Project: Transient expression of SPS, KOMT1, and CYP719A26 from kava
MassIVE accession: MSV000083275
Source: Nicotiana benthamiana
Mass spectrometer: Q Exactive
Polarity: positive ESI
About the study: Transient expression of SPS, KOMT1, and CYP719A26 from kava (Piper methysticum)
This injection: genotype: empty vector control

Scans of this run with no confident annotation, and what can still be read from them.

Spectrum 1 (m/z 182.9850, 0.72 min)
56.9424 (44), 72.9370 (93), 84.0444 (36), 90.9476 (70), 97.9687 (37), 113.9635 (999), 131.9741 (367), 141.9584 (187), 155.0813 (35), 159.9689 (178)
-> Likely inorganic or metal-containing ion. Estimated probability 0.80.

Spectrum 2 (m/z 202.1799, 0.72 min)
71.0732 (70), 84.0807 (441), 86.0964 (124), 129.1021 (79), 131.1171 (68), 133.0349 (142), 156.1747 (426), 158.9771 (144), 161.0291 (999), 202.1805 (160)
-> Ion formula probably C11H24NO2+. Some main peaks are unassigned, so the spectrum may be mixed.

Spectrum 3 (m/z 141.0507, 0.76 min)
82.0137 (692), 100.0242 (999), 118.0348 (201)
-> Probably not a sample metabolite as such: magnesium adduct ion, MgC4H9N2O2+. Estimated probability 0.66.

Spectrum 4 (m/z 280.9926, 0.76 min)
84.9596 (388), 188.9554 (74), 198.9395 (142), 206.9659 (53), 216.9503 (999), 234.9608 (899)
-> Likely inorganic or metal-containing ion. Estimated probability 0.80.

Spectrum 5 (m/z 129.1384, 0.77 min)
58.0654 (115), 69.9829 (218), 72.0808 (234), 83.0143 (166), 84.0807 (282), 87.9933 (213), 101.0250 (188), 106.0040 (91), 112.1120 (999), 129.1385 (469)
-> C7H17N2+; most likely C7H16N2 as [M+H]+. No structure assigned. Estimated probability 0.86.
Fragment ions: 129.1385 C7H17N2+ precursor | 112.1120 C7H14N+ (NH3 lost) | 84.0807 C5H10N+ (C2H7N lost) | 72.0808 C4H10N+ (C3H7N lost) | 58.0654 C3H8N+ (C4H9N lost)
Chance of each structure for C7H16N2 [M+H]+: 3-pyrrolidin-1-ylpropan-1-amine, NCCCN1CCCC1 (0.19) | 1,5-diazonane, C1CCNCCCNC1 (0.03) | something else (0.78)

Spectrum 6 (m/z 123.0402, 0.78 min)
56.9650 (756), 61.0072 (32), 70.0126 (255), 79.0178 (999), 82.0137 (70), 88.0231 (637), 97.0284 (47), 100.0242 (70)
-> Probably not a sample metabolite as such: magnesium adduct ion, MgC4H7N2O+. Estimated probability 0.75.

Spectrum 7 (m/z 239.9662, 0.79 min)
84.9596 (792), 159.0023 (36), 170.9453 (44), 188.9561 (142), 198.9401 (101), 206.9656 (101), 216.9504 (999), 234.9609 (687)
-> Likely inorganic or metal-containing ion. Estimated probability 0.80.

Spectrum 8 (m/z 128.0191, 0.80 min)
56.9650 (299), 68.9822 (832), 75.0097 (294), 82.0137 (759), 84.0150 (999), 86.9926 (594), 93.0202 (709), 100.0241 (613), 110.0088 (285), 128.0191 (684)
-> Probably not a sample metabolite as such: magnesium adduct ion, MgC3H6NO3+. Estimated probability 0.69.

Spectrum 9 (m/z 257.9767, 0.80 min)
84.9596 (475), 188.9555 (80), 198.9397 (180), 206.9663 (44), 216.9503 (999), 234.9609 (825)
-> Likely inorganic or metal-containing ion. Estimated probability 0.80.

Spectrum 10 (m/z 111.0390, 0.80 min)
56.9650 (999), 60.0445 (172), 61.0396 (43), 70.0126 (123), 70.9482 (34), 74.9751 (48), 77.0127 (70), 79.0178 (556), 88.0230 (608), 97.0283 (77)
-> Fragments with one fitting formula: 60.0445 C2H6NO+.

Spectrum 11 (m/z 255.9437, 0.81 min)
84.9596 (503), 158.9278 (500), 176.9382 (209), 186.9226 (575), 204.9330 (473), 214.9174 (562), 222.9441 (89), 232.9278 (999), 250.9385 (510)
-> Likely inorganic or metal-containing ion. Estimated probability 0.80.

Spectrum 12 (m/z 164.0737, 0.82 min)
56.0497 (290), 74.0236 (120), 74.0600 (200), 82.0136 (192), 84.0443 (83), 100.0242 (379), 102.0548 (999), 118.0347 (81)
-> Likely S-methylmethionine, C[S+](C)CCC(N)C(=O)O (C6H14NO2S, [M]+). Class: Carboxylic acids and derivatives. Estimated probability 0.80.
Fragment ions: 102.0548 C4H8NO2+ (C2H6S lost) | 84.0443 C4H6NO+ (C2H8OS lost) | 74.0600 C3H8NO+ (C3H6OS lost) | 74.0236 C2H4NO2+ (C4H10S lost) | 56.0497 C3H6N+
Chance of each structure for C6H14NO2S [M]+: S-methylmethionine, C[S+](C)CCC(N)C(=O)O (0.80) | something else (0.20)

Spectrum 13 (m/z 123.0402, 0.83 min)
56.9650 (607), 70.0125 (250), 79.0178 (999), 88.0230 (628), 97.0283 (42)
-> Probably not a sample metabolite as such: magnesium adduct ion, MgC4H7N2O+. Estimated probability 0.75.

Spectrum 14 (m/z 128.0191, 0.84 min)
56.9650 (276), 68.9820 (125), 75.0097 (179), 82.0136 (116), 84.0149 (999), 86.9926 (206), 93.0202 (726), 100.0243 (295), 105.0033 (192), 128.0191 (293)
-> Probably not a sample metabolite as such: magnesium adduct ion, MgC3H6NO3+. Estimated probability 0.69.

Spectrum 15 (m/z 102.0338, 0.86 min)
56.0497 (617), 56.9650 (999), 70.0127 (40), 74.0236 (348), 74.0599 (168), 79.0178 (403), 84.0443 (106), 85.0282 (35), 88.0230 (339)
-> No confident match or formula.
